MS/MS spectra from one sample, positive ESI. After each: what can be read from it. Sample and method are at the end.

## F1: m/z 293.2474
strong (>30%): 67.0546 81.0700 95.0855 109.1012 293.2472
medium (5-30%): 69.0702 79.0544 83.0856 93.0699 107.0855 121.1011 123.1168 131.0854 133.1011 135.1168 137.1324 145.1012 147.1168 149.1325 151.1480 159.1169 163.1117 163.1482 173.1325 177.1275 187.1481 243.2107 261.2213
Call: Losses from the precursor: CH4O to 261.2213. Tentatively the lipid FA 18:3 methyl ester (C19H32O2, [M+H]+). Confidence 0.59. It comes off at 6.6 min.

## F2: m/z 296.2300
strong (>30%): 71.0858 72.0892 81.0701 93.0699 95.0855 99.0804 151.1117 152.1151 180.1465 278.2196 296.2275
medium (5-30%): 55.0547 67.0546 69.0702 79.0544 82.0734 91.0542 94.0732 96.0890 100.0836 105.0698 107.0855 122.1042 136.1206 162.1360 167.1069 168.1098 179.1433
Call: Losses from the precursor: H2O to 278.2196. The ion is C18H31O3+. What was isolated is the M+1 isotope of that ion. Confidence 0.98. It comes off at 6.6 min.

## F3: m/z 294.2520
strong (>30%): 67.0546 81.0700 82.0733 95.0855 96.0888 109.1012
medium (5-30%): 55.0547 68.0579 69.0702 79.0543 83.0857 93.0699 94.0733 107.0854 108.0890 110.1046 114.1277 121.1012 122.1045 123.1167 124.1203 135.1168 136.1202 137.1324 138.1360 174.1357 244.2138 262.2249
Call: Losses from the precursor: CH4O to 262.2249. Low-mass fragments fit 95.0855 C7H11+, 93.0699 C7H9+, 81.0700 C6H9+, 69.0702 C5H9+, 67.0546 C5H7+. No formula scored well. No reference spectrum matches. It comes off at 6.6 min.

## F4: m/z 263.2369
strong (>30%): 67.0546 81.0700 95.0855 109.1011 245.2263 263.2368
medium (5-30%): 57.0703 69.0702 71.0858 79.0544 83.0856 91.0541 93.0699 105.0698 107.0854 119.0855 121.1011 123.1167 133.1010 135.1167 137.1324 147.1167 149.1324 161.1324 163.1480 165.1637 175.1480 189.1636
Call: Losses from the precursor: H2O to 245.2263. The ion is C18H31O+. Confidence 1.00. It comes off at 6.6 min.

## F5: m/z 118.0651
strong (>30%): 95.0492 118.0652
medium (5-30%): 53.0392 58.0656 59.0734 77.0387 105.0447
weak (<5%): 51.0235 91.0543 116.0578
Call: Ion formula probably C8H8N+. It comes off at 6.6 min.

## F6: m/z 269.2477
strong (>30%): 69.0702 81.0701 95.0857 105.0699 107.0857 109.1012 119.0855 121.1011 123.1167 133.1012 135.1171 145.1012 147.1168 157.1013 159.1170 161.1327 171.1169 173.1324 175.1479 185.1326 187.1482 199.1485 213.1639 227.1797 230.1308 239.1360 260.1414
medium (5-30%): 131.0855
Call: The ion is C17H33O2+. A better scan would help confirm this. It comes off at 6.6 min.

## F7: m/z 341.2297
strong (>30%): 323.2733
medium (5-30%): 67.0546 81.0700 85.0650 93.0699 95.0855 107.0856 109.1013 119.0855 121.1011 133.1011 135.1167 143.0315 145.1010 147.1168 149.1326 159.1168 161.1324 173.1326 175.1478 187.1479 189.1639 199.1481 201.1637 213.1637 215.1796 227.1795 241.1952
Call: Low-mass fragments fit 159.1168 C12H15+, 149.1326 C11H17+, 109.1013 C8H13+, 95.0855 C7H11+, 81.0700 C6H9+. No formula scored well. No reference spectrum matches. It comes off at 6.7 min.

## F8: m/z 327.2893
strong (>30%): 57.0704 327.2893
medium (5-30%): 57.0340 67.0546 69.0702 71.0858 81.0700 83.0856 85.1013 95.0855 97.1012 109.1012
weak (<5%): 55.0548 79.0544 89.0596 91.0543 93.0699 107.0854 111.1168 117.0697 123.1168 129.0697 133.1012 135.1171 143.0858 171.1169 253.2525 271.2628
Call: Tentatively the lipid MG 17:0 (C20H40O4, [M+H-H2O]+). Confidence 0.50. It comes off at 6.7 min.

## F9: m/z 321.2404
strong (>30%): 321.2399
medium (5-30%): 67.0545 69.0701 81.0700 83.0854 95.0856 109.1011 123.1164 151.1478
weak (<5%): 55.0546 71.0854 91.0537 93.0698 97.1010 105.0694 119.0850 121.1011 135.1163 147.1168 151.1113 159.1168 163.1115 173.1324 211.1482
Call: Ion formula probably C18H34NaO3+. Another ion of the same compound would help confirm this. Confidence 0.87. It comes off at 6.7 min.

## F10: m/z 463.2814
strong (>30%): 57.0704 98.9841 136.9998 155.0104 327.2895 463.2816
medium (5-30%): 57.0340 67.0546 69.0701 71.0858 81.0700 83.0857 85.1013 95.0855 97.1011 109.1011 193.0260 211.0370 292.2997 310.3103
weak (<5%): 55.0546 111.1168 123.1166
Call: Low-mass fragments fit 109.1011 C8H13+, 95.0855 C7H11+, 85.1013 C6H13+, 81.0700 C6H9+, 71.0858 C5H11+. Candidate ion formulas, none certain: C23H44O7P+ (83% of fragment height). Top candidate: [M+H]+ of C23H43O7P. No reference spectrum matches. It comes off at 6.7 min.

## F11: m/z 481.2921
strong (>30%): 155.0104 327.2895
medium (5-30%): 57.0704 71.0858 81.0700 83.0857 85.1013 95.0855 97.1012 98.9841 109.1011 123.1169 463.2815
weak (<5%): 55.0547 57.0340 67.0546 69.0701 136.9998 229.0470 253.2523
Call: Ion formula probably C23H46O8P+. Confidence 0.79. It comes off at 6.7 min.

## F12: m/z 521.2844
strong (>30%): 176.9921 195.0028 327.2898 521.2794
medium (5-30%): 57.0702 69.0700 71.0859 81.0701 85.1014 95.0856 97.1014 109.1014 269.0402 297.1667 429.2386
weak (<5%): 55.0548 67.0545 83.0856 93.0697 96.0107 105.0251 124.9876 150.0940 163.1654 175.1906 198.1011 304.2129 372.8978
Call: Low-mass fragments fit 109.1014 C8H13+, 95.0856 C7H11+, 81.0701 C6H9+, 71.0859 C5H11+, 57.0702 C4H9+. Candidate ion formulas, none certain: C23H47NaO9P+ (89% of fragment height). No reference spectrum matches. It comes off at 6.7 min.

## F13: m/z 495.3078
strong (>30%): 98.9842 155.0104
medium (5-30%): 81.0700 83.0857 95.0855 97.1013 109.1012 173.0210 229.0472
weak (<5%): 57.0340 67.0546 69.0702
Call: Likely formula C24H47O8P ([M+H]+, ion C24H48O8P+). Confidence 0.99. It comes off at 6.7 min.

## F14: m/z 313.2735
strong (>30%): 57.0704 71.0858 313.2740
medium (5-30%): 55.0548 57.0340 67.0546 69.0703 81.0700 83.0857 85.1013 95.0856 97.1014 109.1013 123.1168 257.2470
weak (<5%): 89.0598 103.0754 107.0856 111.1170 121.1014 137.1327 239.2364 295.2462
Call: Probably MG 16:0, C19H38O4, as [M+H-H2O]+. Confidence 0.84. It comes off at 6.7 min.

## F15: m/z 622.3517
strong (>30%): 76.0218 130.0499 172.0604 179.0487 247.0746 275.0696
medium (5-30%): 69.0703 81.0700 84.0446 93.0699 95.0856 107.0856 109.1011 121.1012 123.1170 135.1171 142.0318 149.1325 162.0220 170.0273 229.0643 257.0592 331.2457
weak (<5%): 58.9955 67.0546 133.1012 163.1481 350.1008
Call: Likely formula C32H51N3O7S ([M+H]+, ion C32H52N3O7S+). Confidence 0.76. It comes off at 6.7 min.
Chance of each structure for C32H51N3O7S [M+H]+: CC(=O)NC(CCC(=O)NC(CS)C(=O)NCC(=O)OCC=C(C)CCC=C(C)CCC=C(C)CCC=C(C)C)C(=O)O (in silico): 0.08 | CC(=O)NC(CCC(=O)NC(CSCC=C(C)CCC=C(C)CCC=C(C)CCC=C(C)C)C(=O)NCC(=O)O)C(=O)O (in silico): 0.03 | something else: 0.89

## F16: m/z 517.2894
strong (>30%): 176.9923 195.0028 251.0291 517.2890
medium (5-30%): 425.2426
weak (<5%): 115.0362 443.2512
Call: Tentatively the lipid LPG O-18:2 (C24H47O8P, [M+Na]+). Confidence 0.66. It comes off at 6.7 min.

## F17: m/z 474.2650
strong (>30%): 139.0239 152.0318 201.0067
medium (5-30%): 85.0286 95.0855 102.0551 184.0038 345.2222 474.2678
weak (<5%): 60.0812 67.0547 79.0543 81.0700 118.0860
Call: Losses from the precursor: C5H7NO3 to 345.2222. Likely formula C25H41NO4S ([M+Na]+, ion C25H41NNaO4S+). A better scan would help confirm this. Confidence 0.81. It comes off at 6.7 min.
Chance of each structure for C25H41NO4S [M+Na]+: CC(=O)NC(CS(=O)CC=C(C)CCC=C(C)CCC=C(C)CCC=C(C)C)C(=O)O: 0.39 | something else: 0.61

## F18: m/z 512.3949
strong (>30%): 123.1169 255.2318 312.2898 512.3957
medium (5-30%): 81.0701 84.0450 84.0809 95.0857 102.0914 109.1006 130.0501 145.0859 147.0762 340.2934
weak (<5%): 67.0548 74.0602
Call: Likely formula C29H53NO6 ([M+H]+, ion C29H54NO6+). Confidence 0.74. It comes off at 6.7 min.
Chance of each structure for C29H53NO6 [M+H]+: CCCCCCCCCCCCCC(=O)OCCN1C(C)(C)CC(OC(=O)CCC(=O)O)CC1(C)C (in silico): 0.17 | something else: 0.83

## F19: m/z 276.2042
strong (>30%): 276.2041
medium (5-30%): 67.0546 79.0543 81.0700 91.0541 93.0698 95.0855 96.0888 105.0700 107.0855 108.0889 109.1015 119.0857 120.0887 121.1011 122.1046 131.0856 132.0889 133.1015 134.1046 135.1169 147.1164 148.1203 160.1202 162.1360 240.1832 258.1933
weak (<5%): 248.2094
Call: Losses from the precursor: H2O to 258.1933, CO to 248.2094, 2 H2O to 240.1832. The ion is C18H27O2+. What was isolated is the M+1 isotope of that ion. It comes off at 6.8 min.

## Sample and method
Source given for the study: environmental samples
Mass spectrometer: Q Exactive
Preparation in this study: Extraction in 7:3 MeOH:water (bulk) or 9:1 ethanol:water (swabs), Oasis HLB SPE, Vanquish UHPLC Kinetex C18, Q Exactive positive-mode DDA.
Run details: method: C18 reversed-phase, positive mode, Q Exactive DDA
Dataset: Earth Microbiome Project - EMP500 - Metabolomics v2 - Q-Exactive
